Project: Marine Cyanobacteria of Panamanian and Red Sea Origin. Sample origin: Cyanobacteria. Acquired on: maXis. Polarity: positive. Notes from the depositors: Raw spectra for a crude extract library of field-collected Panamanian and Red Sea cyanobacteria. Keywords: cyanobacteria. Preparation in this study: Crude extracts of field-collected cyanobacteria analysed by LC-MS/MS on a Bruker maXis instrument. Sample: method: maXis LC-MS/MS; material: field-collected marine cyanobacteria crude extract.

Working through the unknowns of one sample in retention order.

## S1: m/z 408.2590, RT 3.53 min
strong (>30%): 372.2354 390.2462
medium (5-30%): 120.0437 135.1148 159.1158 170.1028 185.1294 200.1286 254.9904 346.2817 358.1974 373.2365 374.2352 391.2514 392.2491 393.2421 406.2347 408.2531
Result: Losses from the precursor: H2O to 390.2462, 2 H2O to 372.2354. Main product ions: 390.2462 C23H36NO2S+, 372.2354 C23H34NOS+, 159.1158 C12H15+. Best ion formula, uncertain: C23H38NO3S+.

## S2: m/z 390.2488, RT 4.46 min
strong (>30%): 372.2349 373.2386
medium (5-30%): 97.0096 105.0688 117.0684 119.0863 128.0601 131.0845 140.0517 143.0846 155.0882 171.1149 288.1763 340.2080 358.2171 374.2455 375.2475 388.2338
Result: Losses from the precursor: H2O to 372.2349. Peaks explained: 372.2349 C23H34NOS+, 140.0517 C7H10NS+. Best ion formula, uncertain: C23H36NO2S+.

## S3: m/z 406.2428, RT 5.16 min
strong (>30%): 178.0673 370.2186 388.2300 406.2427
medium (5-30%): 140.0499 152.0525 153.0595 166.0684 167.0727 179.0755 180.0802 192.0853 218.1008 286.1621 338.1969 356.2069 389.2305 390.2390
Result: Losses from the precursor: H2O to 388.2300, 2 H2O to 370.2186. Ion C23H36NO3S+, likely [M+H]+ of C23H35NO3S; structure open.

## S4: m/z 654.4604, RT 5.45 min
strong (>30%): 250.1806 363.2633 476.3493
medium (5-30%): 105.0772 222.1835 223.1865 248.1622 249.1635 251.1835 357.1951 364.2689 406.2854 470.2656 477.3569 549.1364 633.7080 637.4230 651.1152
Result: Peaks explained: 470.2656 C26H36N3O5+, 250.1806 C15H24NO2+, 249.1635 C19H21+. [M+H]+ of C37H59N5O5; a weak lead is dragonamide A, C#CCCCCC(C)C(=O)N(C)C(C(=O)N(C)C(C(=O)N(C)C(C(=O)N(C)C(Cc1ccccc1)C(N)=O)C(C)C)C(C)C)C(C)C or something close to it. Class: Carboxylic acids and derivatives.
Chance of each structure for C37H59N5O5 [M+H]+: dragonamide A, C#CCCCCC(C)C(=O)N(C)C(C(=O)N(C)C(C(=O)N(C)C(C(=O)N(C)C(Cc1ccccc1)C(N)=O)C(C)C)C(C)C)C(C)C, p=0.42 | something else, p=0.58

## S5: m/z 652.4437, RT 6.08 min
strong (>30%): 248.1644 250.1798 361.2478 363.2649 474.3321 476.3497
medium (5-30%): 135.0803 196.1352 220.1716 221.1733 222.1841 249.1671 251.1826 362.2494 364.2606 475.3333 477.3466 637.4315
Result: Ion C37H58N5O5+, likely [M+H]+ of C37H57N5O5; structure open.
Chance of each structure for C37H57N5O5 [M+H]+: Dragonamide E, C#CCCCC=C(C)C(=O)N(C)C(C(=O)N(C)C(C(=O)N(C)C(C(=O)N(C)C(Cc1ccccc1)C(N)=O)C(C)C)C(C)C)C(C)C, p=0.38 | something else, p=0.62

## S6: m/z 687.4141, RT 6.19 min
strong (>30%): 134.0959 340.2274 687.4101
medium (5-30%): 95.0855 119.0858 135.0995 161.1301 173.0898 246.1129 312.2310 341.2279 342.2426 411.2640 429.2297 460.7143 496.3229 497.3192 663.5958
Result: Fragments: 340.2274 C22H30NO2+, 246.1129 C14H16NO3+, 134.0959 C9H12N+. Ion C40H55N4O6+, likely [M+H]+ of C40H54N4O6; structure open. Class: Carboxylic acids and derivatives.

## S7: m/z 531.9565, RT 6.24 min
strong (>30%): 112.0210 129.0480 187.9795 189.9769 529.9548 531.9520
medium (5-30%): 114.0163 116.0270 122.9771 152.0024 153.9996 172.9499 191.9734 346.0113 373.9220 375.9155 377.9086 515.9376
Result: Peaks explained: 129.0480 C5H9N2S+, 116.0270 C3H6N3S+, 112.0210 C5H6NS+. Best ion formula, uncertain: C15H15BrN7O4S3+.

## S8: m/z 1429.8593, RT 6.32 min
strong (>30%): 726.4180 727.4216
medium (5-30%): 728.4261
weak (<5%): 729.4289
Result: Ion formula C80H114N10NaO12+; adduct and structure open. This ion alone may not settle the call. Some main peaks are unassigned, so the spectrum may be mixed.

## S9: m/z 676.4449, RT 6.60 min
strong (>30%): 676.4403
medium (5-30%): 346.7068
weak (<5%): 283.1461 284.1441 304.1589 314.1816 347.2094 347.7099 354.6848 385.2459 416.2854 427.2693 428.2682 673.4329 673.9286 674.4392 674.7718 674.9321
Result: Ion formula C37H59N5NaO5+; adduct and structure open. This ion alone may not settle the call.

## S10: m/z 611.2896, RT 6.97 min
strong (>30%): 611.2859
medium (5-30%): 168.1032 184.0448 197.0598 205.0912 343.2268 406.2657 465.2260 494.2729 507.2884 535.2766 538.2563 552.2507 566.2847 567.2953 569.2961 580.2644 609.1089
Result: Losses from the precursor: CO2 to 567.2953. Ion C35H39N4O6+, likely [M+H]+ of C35H38N4O6; structure open. Class: Tetrapyrroles and derivatives. A better scan would help confirm this.

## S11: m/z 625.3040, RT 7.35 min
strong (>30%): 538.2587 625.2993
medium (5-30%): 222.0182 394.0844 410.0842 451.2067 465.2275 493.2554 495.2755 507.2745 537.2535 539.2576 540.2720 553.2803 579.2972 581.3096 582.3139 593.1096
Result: Losses from the precursor: CO2 to 581.3096, CH2O2 to 579.2972. Ion C36H41N4O6+, likely [M+H]+ of C36H40N4O6; structure open. Class: Tetrapyrroles and derivatives. A better scan would help confirm this.

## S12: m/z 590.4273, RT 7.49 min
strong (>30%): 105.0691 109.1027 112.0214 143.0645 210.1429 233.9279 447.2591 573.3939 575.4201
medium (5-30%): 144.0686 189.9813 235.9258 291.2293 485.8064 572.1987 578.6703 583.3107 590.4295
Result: Best ion formula, uncertain: C31H60NO9+. A better scan would help confirm this. Some main peaks are unassigned, so the spectrum may be mixed.

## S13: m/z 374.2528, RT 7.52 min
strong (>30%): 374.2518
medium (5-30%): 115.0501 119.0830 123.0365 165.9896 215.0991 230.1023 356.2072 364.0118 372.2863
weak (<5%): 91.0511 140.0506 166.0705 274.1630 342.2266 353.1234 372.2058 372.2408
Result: Losses from the precursor: CH4O to 342.2266. Ion formula C23H36NOS+; adduct and structure open. A better scan would help confirm this.

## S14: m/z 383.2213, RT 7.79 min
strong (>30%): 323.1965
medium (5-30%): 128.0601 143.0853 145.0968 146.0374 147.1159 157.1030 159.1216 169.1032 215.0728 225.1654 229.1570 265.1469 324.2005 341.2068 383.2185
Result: Main product ions: 341.2068 C20H30NaO3+, 323.1965 C20H28NaO2+, 225.1654 C17H21+, 215.0728 C13H11O3+. Ion C22H32NaO4+, likely [M+Na]+ of C22H32O4; structure open.

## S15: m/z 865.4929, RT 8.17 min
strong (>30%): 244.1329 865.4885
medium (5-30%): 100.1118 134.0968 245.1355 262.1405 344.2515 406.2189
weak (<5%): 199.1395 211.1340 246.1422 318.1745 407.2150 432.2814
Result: Fragments: 262.1405 C10H20N3O5+, 244.1329 C15H18NO2+, 134.0968 C9H12N+. Best ion formula, uncertain: C46H69N6O8S+.

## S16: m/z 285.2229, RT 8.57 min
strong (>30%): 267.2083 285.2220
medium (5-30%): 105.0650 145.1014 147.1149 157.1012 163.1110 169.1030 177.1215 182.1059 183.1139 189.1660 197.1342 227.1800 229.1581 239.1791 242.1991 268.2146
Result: Losses from the precursor: C2H6O to 239.1791, C4H8 to 229.1581. Peaks explained: 267.2083 C20H27+, 169.1030 C13H13+, 163.1110 C11H15O+. Best ion formula, uncertain: C20H29O+.

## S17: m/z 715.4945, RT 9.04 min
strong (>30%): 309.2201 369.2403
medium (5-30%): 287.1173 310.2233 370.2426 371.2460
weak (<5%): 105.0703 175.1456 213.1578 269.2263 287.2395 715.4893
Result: Best ion formula, uncertain: C44H68NaO6+. Class: Prenol lipids.

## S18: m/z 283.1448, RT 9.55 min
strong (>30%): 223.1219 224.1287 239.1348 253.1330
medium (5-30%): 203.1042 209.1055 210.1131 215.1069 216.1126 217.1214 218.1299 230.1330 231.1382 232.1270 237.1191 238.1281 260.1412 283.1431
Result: Losses from the precursor: CH2O to 253.1330, C2H4O2 to 223.1219. Best ion formula, uncertain: C17H19N2O2+.

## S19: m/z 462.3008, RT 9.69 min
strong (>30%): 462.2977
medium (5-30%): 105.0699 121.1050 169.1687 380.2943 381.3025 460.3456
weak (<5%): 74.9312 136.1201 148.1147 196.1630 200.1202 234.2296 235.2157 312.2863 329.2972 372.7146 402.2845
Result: Best ion formula, uncertain: C28H41NNaO3+. This ion alone may not settle the call.

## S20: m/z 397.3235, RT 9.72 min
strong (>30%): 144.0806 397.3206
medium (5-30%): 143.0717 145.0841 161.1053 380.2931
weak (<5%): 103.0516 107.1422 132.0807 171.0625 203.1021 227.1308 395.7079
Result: Assigned ions: 380.2931 C26H38NO+, 144.0806 C10H10N+. Ion C26H41N2O+, likely [M+H]+ of C26H40N2O; structure open. Class: Indoles and derivatives.

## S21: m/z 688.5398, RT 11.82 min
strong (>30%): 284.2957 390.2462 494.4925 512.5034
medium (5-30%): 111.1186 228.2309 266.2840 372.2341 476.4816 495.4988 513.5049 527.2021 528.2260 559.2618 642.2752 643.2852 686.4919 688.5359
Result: Losses from the precursor: C6H8O6 to 512.5034. Peaks explained: 512.5034 C32H66NO3+, 494.4925 C32H64NO2+. Best ion formula, uncertain: C38H74NO9+.
Chance of each structure for C38H73NO9 [M+H]+: alpha-glucuronyl ceramide, CCCCCCCCCCCCCCCC(O)C(COC1OC(C(=O)O)C(O)C(O)C1O)NC(=O)CCCCCCCCCCCCC, p=0.38 | CCCCCCCCCCCCCCCC(=O)NC(COC1OC(C(=O)O)C(O)C(O)C1O)C(O)CCCCCCCCCCCCC, p=0.09 | something else, p=0.53

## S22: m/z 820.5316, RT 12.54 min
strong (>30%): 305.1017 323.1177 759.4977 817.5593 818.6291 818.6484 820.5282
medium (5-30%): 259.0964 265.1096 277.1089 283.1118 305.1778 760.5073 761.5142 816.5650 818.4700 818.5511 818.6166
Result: Losses from the precursor: C2H4O2 to 760.5073. Best ion formula, uncertain: C44H76NaO12+. The selected precursor is its M+1 isotope peak.

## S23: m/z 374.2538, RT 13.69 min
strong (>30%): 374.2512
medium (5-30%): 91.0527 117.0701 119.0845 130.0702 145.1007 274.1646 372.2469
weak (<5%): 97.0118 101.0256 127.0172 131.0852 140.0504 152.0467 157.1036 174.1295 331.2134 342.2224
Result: Main product ions: 274.1646 C17H24NS+, 145.1007 C11H13+, 130.0702 C6H12NS+, 119.0845 C9H11+, 117.0701 C9H9+, 91.0527 C7H7+. Best ion formula, uncertain: C23H36NOS+.
Chance of each structure for C23H35NOS [M+H]+: Curacin A, C=CCC(CCC(C)=CC=CCCC=CC1CSC(C2CC2C)=N1)OC, p=0.36 | C=CCCC1=NC(C=CCCC=CC=C(C)CCC(CC=C)OC)CS1, p=0.08 | something else, p=0.56
